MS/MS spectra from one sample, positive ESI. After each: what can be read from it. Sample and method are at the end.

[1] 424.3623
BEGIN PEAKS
89.061|14%
133.086|24%
149.023|17%
151.095|3%
167.034|2%
177.111|7%
195.122|3%
239.148|100% (C10H23O6+)
279.159|3%
407.277|9%
407.335|61% (C22H47O6+ (NH3 lost))
424.362|92% (precursor)
END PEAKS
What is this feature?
[M+NH4]+ of C22H46O6; a weak lead is Laureth-5, CCCCCCCCCCCCOCCOCCOCCOCCOCCO or something close to it. Class: Organooxygen compounds. Confidence 0.67. Eluted at 104 s.
Possible structures for C22H46O6 [M+NH4]+ (probability): Laureth-5, CCCCCCCCCCCCOCCOCCOCCOCCOCCO 0.67 | CCCCCCC(C)CCCCOCCOCCOCCOCCOCCO 0.05 | CCCCCCCCCC(C)COCCOCCOCCOCCOCCO 0.04 | CCCCCCCCCCC(C)OCCOCCOCCOCCOCCO 0.04 | something else 0.20

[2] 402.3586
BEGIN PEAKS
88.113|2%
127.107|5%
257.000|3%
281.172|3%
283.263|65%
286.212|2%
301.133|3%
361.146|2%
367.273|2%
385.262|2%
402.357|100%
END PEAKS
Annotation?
Candidate ion formulas, none certain: C23H48NO4+, score 0.09. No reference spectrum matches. Eluted at 101 s.

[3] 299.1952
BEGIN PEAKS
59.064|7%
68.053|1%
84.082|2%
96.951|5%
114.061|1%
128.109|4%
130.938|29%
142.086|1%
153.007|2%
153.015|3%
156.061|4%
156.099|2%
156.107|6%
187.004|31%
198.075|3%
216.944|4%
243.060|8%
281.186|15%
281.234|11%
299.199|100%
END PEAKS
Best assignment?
Losses from the precursor: H2O to 281.186. By mass alone: 84.082 C5H10N+. No confident formula. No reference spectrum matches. Eluted at 101 s.

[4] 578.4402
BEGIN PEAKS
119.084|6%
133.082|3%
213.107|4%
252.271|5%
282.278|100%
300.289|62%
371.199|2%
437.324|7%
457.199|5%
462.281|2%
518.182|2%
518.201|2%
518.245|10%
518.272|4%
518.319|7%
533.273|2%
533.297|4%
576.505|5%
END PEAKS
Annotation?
Candidate ion formulas, none certain: C34H60NO6+, score 0.36. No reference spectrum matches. Eluted at 102 s.

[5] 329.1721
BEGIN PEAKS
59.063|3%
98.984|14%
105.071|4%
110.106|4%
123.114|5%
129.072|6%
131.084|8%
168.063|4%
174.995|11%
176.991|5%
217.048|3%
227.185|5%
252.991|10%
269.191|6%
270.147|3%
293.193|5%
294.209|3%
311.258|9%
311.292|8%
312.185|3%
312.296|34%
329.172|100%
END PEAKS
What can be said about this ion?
Composition C18H26NaO4+; not identified further. Another ion of the same compound would help confirm this. Eluted at 104 s.

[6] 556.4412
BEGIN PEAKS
89.059|3% (C4H9O2+)
133.084|6%
177.111|4%
221.136|1%
257.246|1%
283.177|1%
301.270|1%
327.200|1% (C14H31O8+)
371.227|23% (C16H35O9+)
539.409|15%
556.440|100% (precursor)
END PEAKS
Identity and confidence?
[M+NH4]+ of C28H58O9; a weak lead is Octaethylene glycol monododecyl ether, CCCCCCCCCCCCOCCOCCOCCOCCOCCOCCOCCOCCO or something close to it. Class: Organooxygen compounds. This scan alone may not settle the call. Confidence 0.54. Eluted at 102 s.
Possible structures for C28H58O9 [M+NH4]+ (probability): Octaethylene glycol monododecyl ether, CCCCCCCCCCCCOCCOCCOCCOCCOCCOCCOCCOCCO 0.54 | CCCCCCCCCCC(C)OCCOCCOCCOCCOCCOCCOCCOCCO (in silico) 0.03 | something else 0.43

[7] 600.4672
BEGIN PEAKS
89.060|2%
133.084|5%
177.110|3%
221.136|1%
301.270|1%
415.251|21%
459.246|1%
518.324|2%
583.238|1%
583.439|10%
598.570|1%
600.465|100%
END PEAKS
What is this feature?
Ion formula probably C30H66NO10+. This scan alone may not settle the call. Eluted at 100 s.

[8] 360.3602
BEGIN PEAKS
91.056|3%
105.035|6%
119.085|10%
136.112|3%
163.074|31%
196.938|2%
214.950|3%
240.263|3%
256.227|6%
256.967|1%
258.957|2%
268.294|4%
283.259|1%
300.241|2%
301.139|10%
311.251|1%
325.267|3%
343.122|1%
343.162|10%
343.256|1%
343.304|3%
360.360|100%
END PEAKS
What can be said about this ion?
Composition C25H46N+; not identified further. This scan alone may not settle the call. Eluted at 104 s.

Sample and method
Organism or sample type: Homo sapiens
Sample metadata: time: 24 hours; method: positive mode QTOF; treatment: BSA-oleic acid; material: cells; dose: 200 uM; genotype: empty vector; medium: delipidated serum DMEM; strain: HuH-7_Lok
Data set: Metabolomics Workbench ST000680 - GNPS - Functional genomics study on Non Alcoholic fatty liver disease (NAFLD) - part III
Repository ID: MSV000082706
